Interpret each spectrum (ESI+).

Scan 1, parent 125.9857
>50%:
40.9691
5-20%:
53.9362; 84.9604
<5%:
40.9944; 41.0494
Likely inorganic or metal-containing ion. RT = 149 s

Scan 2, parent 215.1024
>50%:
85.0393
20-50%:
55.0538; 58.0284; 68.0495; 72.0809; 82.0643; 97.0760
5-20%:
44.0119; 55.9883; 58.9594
Tentative composition C9H15N2O4+. RT = 144 s.
Fragment ions: 97.0760 C5H9N2+ | 85.0393 C3H5N2O+ | 82.0643 C5H8N+ | 72.0809 C4H10N+ | 68.0495 C4H6N+ | 58.0284 C2H4NO+ | 55.0538 C4H7+
Chance of each structure for C9H14N2O4 [M+H]+: CC1CN(C)C2(C)OC(=O)C(=O)OC2N1: 0.07 | CCOC(=O)C1CCC2CN1C(=O)N2O: 0.04 | CC(C)C1NC(=O)COC(=O)CNC1=O (in silico): 0.03 | not listed: 0.86

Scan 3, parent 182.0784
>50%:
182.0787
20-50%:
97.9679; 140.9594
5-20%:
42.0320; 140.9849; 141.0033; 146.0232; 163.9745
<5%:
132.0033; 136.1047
Tentative composition C7H13NNaO3+. This scan alone may not settle the call. Much of the strong signal is not assigned to this ion. RT = 144 s

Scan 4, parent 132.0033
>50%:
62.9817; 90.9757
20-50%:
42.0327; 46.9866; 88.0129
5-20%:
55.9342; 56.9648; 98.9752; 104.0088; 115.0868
Likely inorganic or metal-containing ion. RT = 136 s

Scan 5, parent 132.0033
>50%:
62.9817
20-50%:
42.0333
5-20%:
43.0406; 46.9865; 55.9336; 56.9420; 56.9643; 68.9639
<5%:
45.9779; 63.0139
Likely inorganic or metal-containing ion. RT = 136 s

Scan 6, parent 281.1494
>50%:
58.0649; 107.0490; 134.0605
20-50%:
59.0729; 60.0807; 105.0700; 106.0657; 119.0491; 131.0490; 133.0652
Tentative composition C14H21N2O4+. RT = 137 s.
Fragment ions: 134.0605 C8H8NO+ | 133.0652 C9H9O+ | 131.0490 C9H7O+ | 119.0491 C8H7O+ | 107.0490 C7H7O+ | 106.0657 C7H8N+ | 105.0700 C8H9+ | 60.0807 C3H10N+ | 58.0649 C3H8N+
Chance of each structure for C14H21N2O4 [M]+: C[N+](C)(C)CC(=O)NC(Cc1ccc(O)cc1)C(=O)O: 0.12 | not listed: 0.88

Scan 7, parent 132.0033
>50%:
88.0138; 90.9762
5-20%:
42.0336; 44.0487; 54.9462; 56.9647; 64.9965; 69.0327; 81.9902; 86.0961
Likely salt cluster ion: C3H4NO2Na2+. This scan alone may not settle the call. RT = 146 s

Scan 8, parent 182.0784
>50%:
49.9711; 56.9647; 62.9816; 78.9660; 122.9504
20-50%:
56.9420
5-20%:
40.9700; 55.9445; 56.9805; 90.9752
Tentative composition C7H13NNaO3+. This scan alone may not settle the call. Much of the strong signal is not assigned to this ion. RT = 142 s

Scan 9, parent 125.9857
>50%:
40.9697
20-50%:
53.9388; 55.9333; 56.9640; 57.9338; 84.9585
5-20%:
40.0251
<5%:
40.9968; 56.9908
Likely inorganic or metal-containing ion. RT = 146 s

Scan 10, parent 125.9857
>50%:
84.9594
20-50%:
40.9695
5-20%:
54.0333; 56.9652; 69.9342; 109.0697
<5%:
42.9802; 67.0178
Likely inorganic or metal-containing ion. RT = 150 s

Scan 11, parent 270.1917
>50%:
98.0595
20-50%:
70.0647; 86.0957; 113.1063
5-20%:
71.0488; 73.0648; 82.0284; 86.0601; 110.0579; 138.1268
Tentatively cyclo(L-Leu-Arg), CC(C)CC1NC(=O)C(CCCNC(=N)N)NC1=O or a related isomer (C12H23N5O2, [M+H]+). Likely class: Carboxylic acids and derivatives. This scan alone may not settle the call. RT = 149 s.
Fragment ions: 138.1268 C9H16N+ | 113.1063 C6H13N2+ | 110.0579 C4H6N4+• | 98.0595 C5H8NO+ | 86.0957 C5H12N+ | 86.0601 C4H8NO+ | 82.0284 C4H4NO+ | 73.0648 C4H9O+ | 71.0488 C4H7O+ | 70.0647 C4H8N+
Chance of each structure for C12H23N5O2 [M+H]+: cyclo(L-Leu-Arg), CC(C)CC1NC(=O)C(CCCNC(=N)N)NC1=O: 0.39 | CCC(C)C1NC(=O)C(CCCNC(=N)N)NC1=O (in silico): 0.06 | not listed: 0.55

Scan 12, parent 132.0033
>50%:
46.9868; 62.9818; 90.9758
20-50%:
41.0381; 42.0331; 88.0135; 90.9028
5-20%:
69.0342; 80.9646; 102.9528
Likely inorganic or metal-containing ion. RT = 145 s

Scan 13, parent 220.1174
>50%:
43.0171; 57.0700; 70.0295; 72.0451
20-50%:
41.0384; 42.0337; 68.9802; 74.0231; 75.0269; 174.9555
Ion C9H18NO5+, likely [M+H]+ of C9H17NO5; structure open. Likely class: Carboxylic acids and derivatives. RT = 141 s.
Fragment ions: 74.0231 C2H4NO2+ | 72.0451 C3H6NO+ | 70.0295 C3H4NO+ | 57.0700 C4H9+ | 43.0171 C2H3O+ | 42.0337 C2H4N+ | 41.0384 C3H5+
Chance of each structure for C9H17NO5 [M+H]+: pantothenic acid, CC(C)(CO)C(O)C(=O)NCCC(=O)O: 0.39 | not listed: 0.61

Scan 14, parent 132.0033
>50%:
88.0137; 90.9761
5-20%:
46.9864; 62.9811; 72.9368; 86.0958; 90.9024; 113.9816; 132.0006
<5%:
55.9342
Likely salt cluster ion: C3H4NO2Na2+. This scan alone may not settle the call. RT = 150 s

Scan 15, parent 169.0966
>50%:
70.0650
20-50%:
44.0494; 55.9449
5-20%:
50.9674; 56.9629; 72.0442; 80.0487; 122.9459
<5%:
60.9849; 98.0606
[M+H]+ of C8H12N2O2; best candidate, uncertain: Cyclo(-Ala-Pro), CC1N=C(O)C2CCCN2C1=O. RT = 149 s.
Fragment ions: 98.0606 C5H8NO+ (loss of C3H5NO) | 80.0487 C5H6N+ (loss of C3H7NO2) | 72.0442 C3H6NO+ (loss of C5H7NO) | 70.0650 C4H8N+ (loss of C4H5NO2) | 44.0494 C2H6N+
Chance of each structure for C8H12N2O2 [M+H]+: Cyclo(-Ala-Pro), CC1N=C(O)C2CCCN2C1=O: 0.62 | not listed: 0.38

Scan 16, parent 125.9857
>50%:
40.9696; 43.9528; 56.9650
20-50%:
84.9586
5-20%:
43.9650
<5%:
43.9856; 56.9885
Likely inorganic or metal-containing ion. RT = 140 s

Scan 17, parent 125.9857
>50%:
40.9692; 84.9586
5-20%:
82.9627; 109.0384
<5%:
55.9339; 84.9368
Likely inorganic or metal-containing ion. RT = 145 s

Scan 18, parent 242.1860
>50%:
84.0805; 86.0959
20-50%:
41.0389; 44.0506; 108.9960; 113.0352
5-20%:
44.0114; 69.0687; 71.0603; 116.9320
Tentative composition C12H24N3O2+. Likely class: Carboxylic acids and derivatives. RT = 144 s.
Fragment ions: 113.0352 C4H5N2O2+ | 86.0959 C5H12N+ | 84.0805 C5H10N+ | 71.0603 C3H7N2+ | 69.0687 C5H9+ | 41.0389 C3H5+

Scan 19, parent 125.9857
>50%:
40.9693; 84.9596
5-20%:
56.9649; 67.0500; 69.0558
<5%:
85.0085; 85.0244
Likely inorganic or metal-containing ion. RT = 142 s

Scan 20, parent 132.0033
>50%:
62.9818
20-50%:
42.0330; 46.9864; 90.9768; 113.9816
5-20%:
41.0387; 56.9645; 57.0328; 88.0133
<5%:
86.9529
Likely inorganic or metal-containing ion. RT = 150 s

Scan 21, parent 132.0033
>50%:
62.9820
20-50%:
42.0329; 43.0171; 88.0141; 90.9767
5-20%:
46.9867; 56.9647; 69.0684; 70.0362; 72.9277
Likely inorganic or metal-containing ion. RT = 146 s

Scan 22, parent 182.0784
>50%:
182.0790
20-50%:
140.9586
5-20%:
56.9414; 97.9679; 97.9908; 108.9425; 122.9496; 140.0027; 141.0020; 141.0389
Tentative composition C7H13NNaO3+. This scan alone may not settle the call. RT = 140 s

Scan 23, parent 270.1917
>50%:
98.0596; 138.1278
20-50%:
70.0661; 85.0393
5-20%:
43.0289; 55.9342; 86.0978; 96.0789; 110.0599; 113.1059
Tentatively cyclo(L-Leu-Arg), CC(C)CC1NC(=O)C(CCCNC(=N)N)NC1=O or a related isomer (C12H23N5O2, [M+H]+). Likely class: Carboxylic acids and derivatives. This scan alone may not settle the call. RT = 147 s.
Fragment ions: 138.1278 C9H16N+ | 110.0599 C6H8NO+ | 98.0596 C5H8NO+ | 85.0393 C3H5N2O+
Chance of each structure for C12H23N5O2 [M+H]+: cyclo(L-Leu-Arg), CC(C)CC1NC(=O)C(CCCNC(=N)N)NC1=O: 0.39 | CCC(C)C1NC(=O)C(CCCNC(=N)N)NC1=O (in silico): 0.06 | not listed: 0.55

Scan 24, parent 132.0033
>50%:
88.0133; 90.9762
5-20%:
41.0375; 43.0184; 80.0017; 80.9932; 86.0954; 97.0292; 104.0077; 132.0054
Likely salt cluster ion: C3H4NO2Na2+. This scan alone may not settle the call. RT = 145 s

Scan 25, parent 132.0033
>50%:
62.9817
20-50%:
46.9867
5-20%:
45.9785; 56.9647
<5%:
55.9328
Likely inorganic or metal-containing ion. RT = 150 s

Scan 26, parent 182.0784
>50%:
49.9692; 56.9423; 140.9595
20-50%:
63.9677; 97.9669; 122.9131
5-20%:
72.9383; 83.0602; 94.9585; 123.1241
Tentative composition C7H13NNaO3+. This scan alone may not settle the call. Much of the strong signal is not assigned to this ion. RT = 141 s

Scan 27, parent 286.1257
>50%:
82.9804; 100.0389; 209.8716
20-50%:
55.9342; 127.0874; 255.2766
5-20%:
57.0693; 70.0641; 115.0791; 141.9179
Composition C11H21NNaO6+; not identified further. This ion alone may not settle the call. Much of the strong signal is not assigned to this ion. RT = 138 s

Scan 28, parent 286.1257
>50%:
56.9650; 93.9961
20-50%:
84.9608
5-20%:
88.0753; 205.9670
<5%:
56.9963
Composition C11H21NNaO6+; not identified further. This ion alone may not settle the call. Much of the strong signal is not assigned to this ion. RT = 139 s

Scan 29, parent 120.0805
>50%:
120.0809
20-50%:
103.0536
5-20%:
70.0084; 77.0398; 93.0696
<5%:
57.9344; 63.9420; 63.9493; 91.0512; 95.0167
Composition C8H10N+; not identified further. This scan alone may not settle the call. RT = 139 s.
Fragment ions: 120.0809 precursor | 103.0536 C8H7+ (loss of NH3) | 93.0696 C7H9+ (loss of HCN)

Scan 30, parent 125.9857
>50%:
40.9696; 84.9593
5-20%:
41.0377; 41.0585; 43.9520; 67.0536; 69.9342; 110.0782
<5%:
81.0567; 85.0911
Likely inorganic or metal-containing ion. This scan alone may not settle the call. RT = 149 s

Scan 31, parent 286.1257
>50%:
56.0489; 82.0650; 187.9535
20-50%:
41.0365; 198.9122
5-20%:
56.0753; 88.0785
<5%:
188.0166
Composition C11H21NNaO6+; not identified further. This ion alone may not settle the call. Much of the strong signal is not assigned to this ion. RT = 137 s

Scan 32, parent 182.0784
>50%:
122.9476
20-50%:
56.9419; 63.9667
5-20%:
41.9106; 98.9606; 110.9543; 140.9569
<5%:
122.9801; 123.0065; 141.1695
Tentative composition C7H13NNaO3+. This scan alone may not settle the call. Much of the strong signal is not assigned to this ion. RT = 144 s

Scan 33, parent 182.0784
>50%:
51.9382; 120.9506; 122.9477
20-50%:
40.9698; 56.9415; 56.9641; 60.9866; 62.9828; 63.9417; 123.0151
Tentative composition C7H13NNaO3+. This scan alone may not settle the call. Much of the strong signal is not assigned to this ion. RT = 145 s

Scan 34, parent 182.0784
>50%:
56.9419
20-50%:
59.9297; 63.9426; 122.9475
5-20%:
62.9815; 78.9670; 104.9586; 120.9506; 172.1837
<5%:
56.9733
Tentative composition C7H13NNaO3+. This scan alone may not settle the call. Much of the strong signal is not assigned to this ion. RT = 140 s

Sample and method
Organism or sample type: Aspergillus section Flavi
MS platform: Agilent Quadrupole Time-of-Flight LC/MS
Run details: medium: Czapek yeast agar (CYA); extract: isopropanol:ethyl acetate (1:3) with 1% formic acid; time: 7 days; material: agar culture plugs
Data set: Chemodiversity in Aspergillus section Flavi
